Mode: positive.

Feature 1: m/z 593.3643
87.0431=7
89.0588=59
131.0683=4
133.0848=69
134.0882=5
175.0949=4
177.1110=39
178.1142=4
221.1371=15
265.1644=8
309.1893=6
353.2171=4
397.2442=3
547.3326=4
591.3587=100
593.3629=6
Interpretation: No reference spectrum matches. Formula: undetermined. By mass alone: 89.0588 C4H9O2+, 87.0431 C4H7O2+. Possible markers: 89.0588 (polyethylene glycol unit). RT = 3.1 min

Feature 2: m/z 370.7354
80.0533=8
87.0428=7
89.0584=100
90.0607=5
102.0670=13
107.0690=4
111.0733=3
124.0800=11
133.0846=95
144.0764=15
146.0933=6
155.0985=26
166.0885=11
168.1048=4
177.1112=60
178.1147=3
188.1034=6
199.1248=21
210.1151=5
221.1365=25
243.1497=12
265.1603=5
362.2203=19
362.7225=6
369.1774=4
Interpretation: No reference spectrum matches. Formula: undetermined. By mass alone: 89.0584 C4H9O2+, 87.0428 C4H7O2+. Possible markers: 89.0584 (polyethylene glycol unit). RT = 3.2 min

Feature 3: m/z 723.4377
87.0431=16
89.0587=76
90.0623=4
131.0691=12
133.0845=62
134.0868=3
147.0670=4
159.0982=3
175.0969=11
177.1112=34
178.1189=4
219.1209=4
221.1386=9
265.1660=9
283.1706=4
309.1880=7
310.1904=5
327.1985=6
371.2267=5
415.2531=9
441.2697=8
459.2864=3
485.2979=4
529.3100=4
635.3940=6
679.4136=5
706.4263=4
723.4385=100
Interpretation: [M+H]+ of C32H66O17; best candidate, uncertain: HO-PEG16-OH, OCCOCCOCCOCCOCCOCCOCCOCCOCCOCCOCCOCCOCCOCCOCCOCCO. Estimated probability 0.68. RT = 3.2 min.
Fragment ions: 87.0431 = C4H7O2+; 89.0587 = C4H9O2+; 131.0691 = C6H11O3+; 133.0845 = C6H13O3+; 175.0969 = C8H15O4+; 177.1112 = C8H17O4+; 219.1209 = C10H19O5+; 221.1386 = C10H21O5+; 309.1880 = C14H29O7+; 327.1985 = C14H31O8+; 371.2267 = C16H35O9+; 415.2531 = C18H39O10+; 441.2697 = C20H41O10+; 723.4385 = precursor
Possible structures for C32H66O17 [M+H]+ (probability): 68% HO-PEG16-OH, OCCOCCOCCOCCOCCOCCOCCOCCOCCOCCOCCOCCOCCOCCOCCOCCO; 32% something else

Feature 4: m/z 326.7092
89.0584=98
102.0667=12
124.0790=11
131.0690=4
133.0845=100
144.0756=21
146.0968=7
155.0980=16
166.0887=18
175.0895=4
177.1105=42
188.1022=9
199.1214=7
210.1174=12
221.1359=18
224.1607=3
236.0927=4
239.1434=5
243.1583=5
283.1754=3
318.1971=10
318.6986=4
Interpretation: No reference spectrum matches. Formula: undetermined. By mass alone: 89.0584 C4H9O2+. Possible markers: 89.0584 (polyethylene glycol unit). RT = 3.1 min

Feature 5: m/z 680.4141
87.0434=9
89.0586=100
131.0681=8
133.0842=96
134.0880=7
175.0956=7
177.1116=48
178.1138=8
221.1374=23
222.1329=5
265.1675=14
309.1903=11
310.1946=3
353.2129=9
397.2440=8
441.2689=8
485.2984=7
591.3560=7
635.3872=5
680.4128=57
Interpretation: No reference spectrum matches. Formula: undetermined. By mass alone: 89.0586 C4H9O2+, 87.0434 C4H7O2+. Possible markers: 89.0586 (polyethylene glycol unit). RT = 3.2 min

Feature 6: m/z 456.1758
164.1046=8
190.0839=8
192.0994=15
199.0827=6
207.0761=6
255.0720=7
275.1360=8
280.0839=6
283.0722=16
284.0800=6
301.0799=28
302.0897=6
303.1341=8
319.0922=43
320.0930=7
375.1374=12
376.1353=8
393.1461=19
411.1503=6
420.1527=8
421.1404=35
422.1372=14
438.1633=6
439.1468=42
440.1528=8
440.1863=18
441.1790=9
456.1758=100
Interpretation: Ion C23H26N3O7+, likely [M+H]+ of C23H25N3O7; structure open. This scan alone may not settle the call. Estimated probability 0.75. RT = 3.2 min.
Fragment ions: 190.0839 = C11H12NO2+; 192.0994 = C11H14NO2+; 207.0761 = C10H11N2O3+; 275.1360 = C15H19N2O3+; 283.0722 = C20H11O2+; 301.0799 = C15H13N2O5+; 376.1353 = C19H22NO7+ (C4H4N2 lost); 411.1503 = C22H23N2O6+ (CH3NO lost); 420.1527 = C23H22N3O5+ (2 H2O lost); 421.1404 = C23H21N2O6+ (H2O + NH3 lost); 438.1633 = C23H24N3O6+ (H2O lost); 439.1468 = C23H23N2O7+ (NH3 lost); 456.1758 = precursor
Possible structures for C23H25N3O7 [M+H]+ (probability): 28% CN(C)c1ccc(O)c2c(O)c3c(cc12)CC1C(N(C)C)C(=O)C(C(N)=O)=C(O)C1(O)C3=O; 8% NC(=O)C1=C(O)C2=C(O)C3=C(O)c4c(O)ccc(N5CCOCC5)c4CC3CC2C(N)C1=O; 4% perquinoline B, NC1(Cc2ccccc2)c2c(O)cc(O)cc2C(C(=O)NCCC(=O)O)N2C(=O)CCC21O; 4% CN(C)c1ccc(O)c2c(O)c3c(cc12)CC1C(N(C)C)C(O)=C(C(N)=O)C(=O)C1(O)C3=O; 3% NC(=O)C1=C(O)C2(O)C(=O)C3=C(O)c4c(O)ccc(N5CCCC5)c4CC3CC2C(N)C1=O; 53% something else

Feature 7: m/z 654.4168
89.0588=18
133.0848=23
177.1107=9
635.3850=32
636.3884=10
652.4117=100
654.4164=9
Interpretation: [M+NH4]+ of C28H58O15; best candidate, uncertain: HO-PEG14-OH, OCCOCCOCCOCCOCCOCCOCCOCCOCCOCCOCCOCCOCCOCCO. The selected precursor is its M+2 isotope peak. Estimated probability 0.67. RT = 3.1 min

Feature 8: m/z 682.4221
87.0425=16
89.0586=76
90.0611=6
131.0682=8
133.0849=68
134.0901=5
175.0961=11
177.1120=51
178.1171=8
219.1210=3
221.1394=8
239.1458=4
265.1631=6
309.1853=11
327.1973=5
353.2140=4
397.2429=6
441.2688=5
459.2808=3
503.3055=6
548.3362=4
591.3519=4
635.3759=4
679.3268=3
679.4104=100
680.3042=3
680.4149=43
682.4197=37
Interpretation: Ion C29H64NO16+, likely [M+NH4]+ of C29H60O16; structure open. Estimated probability 0.85. RT = 3.2 min.
Fragment ions: 87.0425 = C4H7O2+; 89.0586 = C4H9O2+; 131.0682 = C6H11O3+; 133.0849 = C6H13O3+; 175.0961 = C8H15O4+; 177.1120 = C8H17O4+; 239.1458 = C10H23O6+; 265.1631 = C12H25O6+; 309.1853 = C21H25O2+; 327.1973 = C14H31O8+; 353.2140 = C16H33O8+; 503.3055 = C22H47O12+; 548.3362 = C27H50NO10+; 591.3519 = C26H55O14+ (C3H9NO2 lost); 635.3759 = C28H59O15+ (CH5NO lost)

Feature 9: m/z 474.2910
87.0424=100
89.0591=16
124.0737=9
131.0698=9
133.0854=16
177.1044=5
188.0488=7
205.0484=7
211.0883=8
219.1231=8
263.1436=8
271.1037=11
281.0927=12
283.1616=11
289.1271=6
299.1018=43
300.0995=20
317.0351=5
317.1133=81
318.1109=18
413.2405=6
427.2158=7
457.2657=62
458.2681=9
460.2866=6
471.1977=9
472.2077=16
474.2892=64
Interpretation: Tentative composition C20H44NO11+. This scan alone may not settle the call. RT = 3.1 min

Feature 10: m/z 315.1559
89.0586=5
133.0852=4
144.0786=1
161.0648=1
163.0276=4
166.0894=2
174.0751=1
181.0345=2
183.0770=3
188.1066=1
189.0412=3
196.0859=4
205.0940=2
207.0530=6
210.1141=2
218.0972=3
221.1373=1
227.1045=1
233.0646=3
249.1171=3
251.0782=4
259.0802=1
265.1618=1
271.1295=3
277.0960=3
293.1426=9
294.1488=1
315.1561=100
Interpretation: Tentative composition C19H23O4+. This scan alone may not settle the call. RT = 3.1 min

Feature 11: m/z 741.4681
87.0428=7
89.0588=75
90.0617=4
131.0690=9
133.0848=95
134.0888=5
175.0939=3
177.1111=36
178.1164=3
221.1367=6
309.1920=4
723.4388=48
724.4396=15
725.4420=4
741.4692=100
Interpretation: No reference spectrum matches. Formula: undetermined. By mass alone: 89.0588 C4H9O2+, 87.0428 C4H7O2+. Possible markers: 89.0588 (polyethylene glycol unit). RT = 3.2 min

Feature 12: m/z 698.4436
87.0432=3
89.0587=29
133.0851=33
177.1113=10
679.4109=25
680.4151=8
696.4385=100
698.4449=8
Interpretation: [M+NH4]+ of C30H62O16; best candidate, uncertain: HO-PEG15-OH, OCCOCCOCCOCCOCCOCCOCCOCCOCCOCCOCCOCCOCCOCCOCCO. The selected precursor is its M+2 isotope peak. Estimated probability 0.65. RT = 3.2 min

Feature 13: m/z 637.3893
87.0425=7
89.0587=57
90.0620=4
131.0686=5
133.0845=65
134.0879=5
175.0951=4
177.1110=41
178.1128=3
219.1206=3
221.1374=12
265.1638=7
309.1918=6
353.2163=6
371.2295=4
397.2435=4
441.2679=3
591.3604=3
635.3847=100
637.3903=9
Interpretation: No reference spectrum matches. Formula: undetermined. By mass alone: 89.0587 C4H9O2+, 87.0425 C4H7O2+. Possible markers: 89.0587 (polyethylene glycol unit). RT = 3.1 min

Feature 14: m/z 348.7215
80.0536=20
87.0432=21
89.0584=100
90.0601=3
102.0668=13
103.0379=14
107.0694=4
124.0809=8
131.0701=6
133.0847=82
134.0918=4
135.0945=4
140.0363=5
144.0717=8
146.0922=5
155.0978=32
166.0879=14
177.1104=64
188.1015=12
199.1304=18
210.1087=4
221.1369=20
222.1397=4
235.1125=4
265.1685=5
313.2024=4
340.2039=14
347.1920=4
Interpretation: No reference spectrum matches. Formula: undetermined. By mass alone: 103.0379 C4H7O3+, 89.0584 C4H9O2+, 87.0432 C4H7O2+. Possible markers: 89.0584 (polyethylene glycol unit). RT = 3.2 min

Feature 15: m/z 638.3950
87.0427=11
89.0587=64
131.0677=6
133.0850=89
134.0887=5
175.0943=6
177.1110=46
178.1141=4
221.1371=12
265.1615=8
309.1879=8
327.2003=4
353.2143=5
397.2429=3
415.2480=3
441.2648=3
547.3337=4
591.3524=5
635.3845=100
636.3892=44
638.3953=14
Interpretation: Ion C27H60NO15+, likely [M+NH4]+ of C27H56O15; structure open. Estimated probability 0.89. RT = 3.1 min.
Fragment ions: 87.0427 = C4H7O2+; 89.0587 = C4H9O2+; 133.0850 = C6H13O3+; 175.0943 = C8H15O4+; 177.1110 = C8H17O4+; 221.1371 = C10H21O5+; 265.1615 = C12H25O6+; 309.1879 = C14H29O7+; 591.3524 = C26H55O14+ (CH5NO lost)
Possible structures for C27H56O15 [M+NH4]+ (probability): 6% OCCOCCOCCOCCOCCOCCOCCOCCOCCOCCOCCOCCOCCOCO (in silico); 5% OCCOCCOCCOCCOCCOCCOCCOCCOCCOCCOCCOCCOCC(O)CO (in silico); 89% something else

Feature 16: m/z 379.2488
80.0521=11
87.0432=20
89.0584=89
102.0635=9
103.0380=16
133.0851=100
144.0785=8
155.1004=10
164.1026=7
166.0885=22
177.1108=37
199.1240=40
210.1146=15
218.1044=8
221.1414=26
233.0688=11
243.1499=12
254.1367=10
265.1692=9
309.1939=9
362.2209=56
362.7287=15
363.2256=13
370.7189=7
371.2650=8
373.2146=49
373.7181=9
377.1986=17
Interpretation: Tentative composition C22H35O5+. This scan alone may not settle the call. RT = 3.3 min

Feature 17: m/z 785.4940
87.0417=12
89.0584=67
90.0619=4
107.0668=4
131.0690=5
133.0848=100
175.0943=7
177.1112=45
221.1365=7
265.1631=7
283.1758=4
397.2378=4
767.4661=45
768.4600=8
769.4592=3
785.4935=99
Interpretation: [M+NH4]+ of C34H70O18; best candidate, uncertain: HO-PEG17-OH, OCCOCCOCCOCCOCCOCCOCCOCCOCCOCCOCCOCCOCCOCCOCCOCCOCCO. The selected precursor is its M+1 isotope peak. Estimated probability 0.58. RT = 3.3 min

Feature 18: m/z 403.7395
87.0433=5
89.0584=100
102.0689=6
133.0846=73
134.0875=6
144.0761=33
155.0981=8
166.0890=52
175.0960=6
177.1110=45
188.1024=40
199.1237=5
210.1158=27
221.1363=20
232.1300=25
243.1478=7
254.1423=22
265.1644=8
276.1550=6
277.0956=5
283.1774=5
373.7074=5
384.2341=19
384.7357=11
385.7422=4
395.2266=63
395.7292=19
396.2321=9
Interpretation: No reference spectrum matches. Formula: undetermined. By mass alone: 89.0584 C4H9O2+, 87.0433 C4H7O2+. Possible markers: 89.0584 (polyethylene glycol unit). RT = 3.3 min

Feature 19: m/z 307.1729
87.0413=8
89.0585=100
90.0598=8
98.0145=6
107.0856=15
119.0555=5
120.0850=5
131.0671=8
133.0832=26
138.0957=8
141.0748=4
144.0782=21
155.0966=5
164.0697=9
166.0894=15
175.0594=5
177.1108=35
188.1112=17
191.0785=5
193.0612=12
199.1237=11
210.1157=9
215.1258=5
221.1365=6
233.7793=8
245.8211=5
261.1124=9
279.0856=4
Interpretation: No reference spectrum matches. Formula: undetermined. By mass alone: 107.0856 C8H11+, 89.0585 C4H9O2+. Possible markers: 89.0585 (polyethylene glycol unit). RT = 3.1 min

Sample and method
Sample origin: Homo sapiens
Mass spectrometer: maXis
Study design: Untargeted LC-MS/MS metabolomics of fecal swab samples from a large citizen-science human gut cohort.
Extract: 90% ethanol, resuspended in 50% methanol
Material: feces
Clinical group: unhealthy (not otherwise specified)
Title: AmericanGut3K dataset
Tags: Fecal
